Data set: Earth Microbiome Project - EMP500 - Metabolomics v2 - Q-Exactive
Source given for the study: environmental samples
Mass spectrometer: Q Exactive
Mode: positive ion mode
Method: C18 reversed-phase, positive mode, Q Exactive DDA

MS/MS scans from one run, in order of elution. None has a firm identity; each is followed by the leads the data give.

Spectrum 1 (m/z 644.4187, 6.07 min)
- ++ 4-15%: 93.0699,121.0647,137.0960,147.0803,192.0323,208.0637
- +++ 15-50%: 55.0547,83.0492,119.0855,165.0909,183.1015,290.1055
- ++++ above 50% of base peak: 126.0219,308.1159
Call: Low-mass fragments fit 137.0960 C9H13O+, 121.0647 C8H9O+, 119.0855 C9H11+, 93.0699 C7H9+, 83.0492 C5H7O+, 55.0547 C4H7+. Ranked ion formulas (unconfirmed): C34H62NO8S+ (100% of fragment height). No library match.

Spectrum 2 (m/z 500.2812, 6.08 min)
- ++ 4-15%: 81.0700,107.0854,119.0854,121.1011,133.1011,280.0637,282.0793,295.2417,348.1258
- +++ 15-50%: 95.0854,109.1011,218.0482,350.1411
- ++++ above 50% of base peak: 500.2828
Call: Low-mass fragments fit 119.0854 C9H11+, 109.1011 C8H13+, 107.0854 C8H11+, 95.0854 C7H11+, 81.0700 C6H9+. Ranked ion formulas (unconfirmed): C29H42NO4S+ (100% of fragment height). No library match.

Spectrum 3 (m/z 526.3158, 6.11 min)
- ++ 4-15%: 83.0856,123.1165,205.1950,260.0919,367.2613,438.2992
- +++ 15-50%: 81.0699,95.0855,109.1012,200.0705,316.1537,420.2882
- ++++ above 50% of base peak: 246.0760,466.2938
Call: Ion formula probably C31H44NO6+.
Assigned peaks: 81.0699: C6H9+; 83.0856: C6H11+; 95.0855: C7H11+; 109.1012: C8H13+; 200.0705: C12H10NO2+; 205.1950: C15H25+; 246.0760: C13H12NO4+; 260.0919: C14H14NO4+; 316.1537: C18H22NO4+; 420.2882: C28H38NO2+; 438.2992: C28H40NO3+; 466.2938: C29H40NO4+
